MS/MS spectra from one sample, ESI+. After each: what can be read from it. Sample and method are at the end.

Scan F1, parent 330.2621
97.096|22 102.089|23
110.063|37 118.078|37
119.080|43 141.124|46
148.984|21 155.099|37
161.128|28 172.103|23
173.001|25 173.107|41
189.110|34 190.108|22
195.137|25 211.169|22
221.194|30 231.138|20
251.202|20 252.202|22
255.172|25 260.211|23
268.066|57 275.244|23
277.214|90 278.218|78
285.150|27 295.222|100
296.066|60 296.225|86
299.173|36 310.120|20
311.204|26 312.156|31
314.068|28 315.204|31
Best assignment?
Ion formula probably C18H36NO4+. Retention 317 s.

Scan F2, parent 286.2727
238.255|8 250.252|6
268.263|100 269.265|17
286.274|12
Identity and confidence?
[M+H]+ of C17H35NO2; a weak lead is 1-aminoheptadec-3-ene-1,2-diol, CCCCCCCCCCCCCC=CC(O)C(N)O or something close to it. (p = 0.52). Retention 317 s.
Peak assignments: m/z 286.274 precursor | m/z 268.263 C17H34NO+ loss of H2O | m/z 250.252 C17H32N+ loss of 2 H2O

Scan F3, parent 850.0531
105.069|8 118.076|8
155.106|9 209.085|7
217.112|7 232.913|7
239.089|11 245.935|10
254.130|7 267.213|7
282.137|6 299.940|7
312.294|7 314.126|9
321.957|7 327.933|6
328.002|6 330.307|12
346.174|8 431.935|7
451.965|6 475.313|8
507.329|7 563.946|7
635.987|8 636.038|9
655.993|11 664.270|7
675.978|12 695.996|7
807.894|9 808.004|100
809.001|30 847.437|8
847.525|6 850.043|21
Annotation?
Losses from the precursor: C3H6 to 808.004. Fragments with one fitting formula: 105.069 C8H9+. Retention 306 s.

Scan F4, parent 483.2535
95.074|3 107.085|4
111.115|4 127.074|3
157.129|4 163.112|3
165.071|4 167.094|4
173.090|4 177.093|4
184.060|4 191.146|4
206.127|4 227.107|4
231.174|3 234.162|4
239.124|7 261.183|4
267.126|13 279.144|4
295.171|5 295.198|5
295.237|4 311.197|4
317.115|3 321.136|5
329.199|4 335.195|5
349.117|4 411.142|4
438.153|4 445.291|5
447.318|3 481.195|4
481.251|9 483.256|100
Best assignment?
Ion formula probably C23H40NaO9+. Another ion of the same compound would help confirm this. Retention 311 s.

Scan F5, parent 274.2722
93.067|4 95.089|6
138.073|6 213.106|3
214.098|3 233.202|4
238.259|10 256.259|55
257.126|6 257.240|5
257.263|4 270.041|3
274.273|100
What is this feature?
Composition C16H36NO2+; not identified further. A better scan would help confirm this. Retention 308 s.

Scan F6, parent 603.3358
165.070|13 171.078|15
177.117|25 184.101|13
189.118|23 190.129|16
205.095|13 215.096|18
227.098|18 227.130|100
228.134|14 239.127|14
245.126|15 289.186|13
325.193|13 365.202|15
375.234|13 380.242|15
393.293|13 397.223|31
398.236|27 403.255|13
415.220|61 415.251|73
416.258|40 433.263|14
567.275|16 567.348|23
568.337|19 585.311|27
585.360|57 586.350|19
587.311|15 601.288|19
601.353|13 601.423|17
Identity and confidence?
Composition C30H51O12+; not identified further. A better scan would help confirm this. Retention 315 s.

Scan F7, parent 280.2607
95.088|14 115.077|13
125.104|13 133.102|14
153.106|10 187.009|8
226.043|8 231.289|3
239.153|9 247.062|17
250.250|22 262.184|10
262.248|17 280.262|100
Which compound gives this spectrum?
Ion formula probably C18H34NO+. A better scan would help confirm this. Retention 312 s.

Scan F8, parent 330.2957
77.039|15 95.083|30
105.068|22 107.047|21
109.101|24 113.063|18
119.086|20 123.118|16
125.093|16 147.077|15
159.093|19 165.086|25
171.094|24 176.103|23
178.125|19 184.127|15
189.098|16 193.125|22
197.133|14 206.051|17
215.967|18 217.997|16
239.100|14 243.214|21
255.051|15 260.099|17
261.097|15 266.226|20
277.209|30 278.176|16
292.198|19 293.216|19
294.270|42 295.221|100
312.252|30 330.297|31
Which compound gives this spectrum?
Fragments with one fitting formula: 119.086 C9H11+, 109.101 C8H13+, 77.039 C6H5+. Retention 308 s.

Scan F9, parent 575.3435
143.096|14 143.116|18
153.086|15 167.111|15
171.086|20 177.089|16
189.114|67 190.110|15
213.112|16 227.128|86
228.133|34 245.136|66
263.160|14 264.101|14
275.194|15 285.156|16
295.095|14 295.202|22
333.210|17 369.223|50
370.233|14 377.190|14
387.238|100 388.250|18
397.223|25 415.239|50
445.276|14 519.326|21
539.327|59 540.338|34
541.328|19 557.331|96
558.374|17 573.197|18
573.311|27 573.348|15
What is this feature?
Ion formula probably C29H51O11+. Retention 310 s.
Peak assignments: m/z 557.331 C29H49O10+ loss of H2O | m/z 445.276 C23H41O8+ | m/z 397.223 C21H33O7+ | m/z 387.238 C20H35O7+ | m/z 369.223 C20H33O6+ | m/z 295.202 C21H27O+ | m/z 295.095 C18H15O4+ | m/z 285.156 C11H25O8+ | m/z 245.136 C12H21O5+ | m/z 227.128 C12H19O4+ | m/z 213.112 C11H17O4+ | m/z 177.089 C11H13O2+

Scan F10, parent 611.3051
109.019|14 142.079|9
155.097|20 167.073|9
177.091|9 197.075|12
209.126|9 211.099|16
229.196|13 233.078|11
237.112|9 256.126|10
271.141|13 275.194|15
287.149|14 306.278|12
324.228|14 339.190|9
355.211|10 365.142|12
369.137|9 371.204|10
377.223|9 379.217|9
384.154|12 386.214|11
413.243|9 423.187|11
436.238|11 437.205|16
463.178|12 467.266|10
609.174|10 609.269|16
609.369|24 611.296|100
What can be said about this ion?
Composition C29H48NaO12+; not identified further. Another ion of the same compound would help confirm this. Retention 305 s.

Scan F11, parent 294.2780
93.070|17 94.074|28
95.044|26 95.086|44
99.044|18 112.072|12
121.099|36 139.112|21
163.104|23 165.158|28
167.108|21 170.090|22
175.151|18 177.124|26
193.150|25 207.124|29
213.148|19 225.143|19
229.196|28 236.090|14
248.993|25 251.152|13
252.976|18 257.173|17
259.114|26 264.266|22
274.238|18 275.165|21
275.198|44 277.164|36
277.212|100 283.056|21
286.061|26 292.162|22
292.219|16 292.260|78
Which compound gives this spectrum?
Losses from the precursor: CH2O to 264.266. Fragments with one fitting formula: 139.112 C9H15O+, 95.086 C7H11+, 93.070 C7H9+. Retention 312 s.

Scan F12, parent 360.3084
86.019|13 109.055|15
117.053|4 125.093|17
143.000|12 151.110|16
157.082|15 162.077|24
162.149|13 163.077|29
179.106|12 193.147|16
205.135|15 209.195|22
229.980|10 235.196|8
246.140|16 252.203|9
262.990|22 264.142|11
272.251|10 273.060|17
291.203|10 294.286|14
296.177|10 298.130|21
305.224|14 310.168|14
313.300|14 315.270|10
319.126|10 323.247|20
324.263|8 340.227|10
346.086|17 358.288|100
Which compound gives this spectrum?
Ion formula probably C20H42NO4+. A better scan would help confirm this. Some main peaks are unassigned, so the spectrum may be mixed. Retention 313 s.

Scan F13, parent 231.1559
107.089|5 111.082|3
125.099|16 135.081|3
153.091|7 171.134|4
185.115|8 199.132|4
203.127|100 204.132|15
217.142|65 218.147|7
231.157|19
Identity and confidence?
Ion C12H23O4+, likely [M+H]+ of C12H22O4; structure open. (p = 0.70). Retention 318 s.
Peak assignments: m/z 231.157 precursor | m/z 217.142 C11H21O4+ loss of CH2 | m/z 203.127 C10H19O4+ loss of C2H4 | m/z 199.132 C11H19O3+ loss of CH4O | m/z 185.115 C10H17O3+ loss of C2H6O | m/z 153.091 C9H13O2+ loss of C3H10O2
Possible structures for C12H22O4 [M+H]+ (probability): 9-O-ethyl 1-O-methyl nonanedioate, CCOC(=O)CCCCCCCC(=O)OC 0.21 | ethyl 5-acetyloxyoctanoate, CCCC(CCCC(=O)OCC)OC(C)=O 0.06 | ethyl 8-acetyloxyoctanoate, CCOC(=O)CCCCCCCOC(C)=O 0.04 | not listed 0.69

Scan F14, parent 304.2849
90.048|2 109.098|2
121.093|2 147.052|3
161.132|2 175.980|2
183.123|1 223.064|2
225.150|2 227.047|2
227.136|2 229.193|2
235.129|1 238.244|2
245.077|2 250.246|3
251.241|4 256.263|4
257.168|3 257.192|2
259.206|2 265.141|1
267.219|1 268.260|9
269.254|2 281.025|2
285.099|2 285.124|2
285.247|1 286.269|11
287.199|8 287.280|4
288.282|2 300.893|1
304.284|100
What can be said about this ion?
Ion formula probably C17H38NO3+. Retention 305 s.

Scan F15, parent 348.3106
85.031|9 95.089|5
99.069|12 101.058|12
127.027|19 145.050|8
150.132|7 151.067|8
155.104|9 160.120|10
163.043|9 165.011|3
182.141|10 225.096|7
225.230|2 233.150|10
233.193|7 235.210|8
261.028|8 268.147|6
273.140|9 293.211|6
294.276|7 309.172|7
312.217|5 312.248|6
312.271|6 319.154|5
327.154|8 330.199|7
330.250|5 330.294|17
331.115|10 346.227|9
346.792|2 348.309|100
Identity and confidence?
Ion formula probably C19H42NO4+. A better scan would help confirm this. Retention 315 s.

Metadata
Species: Homo sapiens
Mass spectrometer: maXis
Preparation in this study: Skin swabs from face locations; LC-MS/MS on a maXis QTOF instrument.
Material: facial skin swab
Treatment: no cleanser (washout, water only)
Time: end of washout, week 4
Dataset: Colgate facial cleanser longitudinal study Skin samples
Tags: Facial cleanser, skin, temporal
Accession: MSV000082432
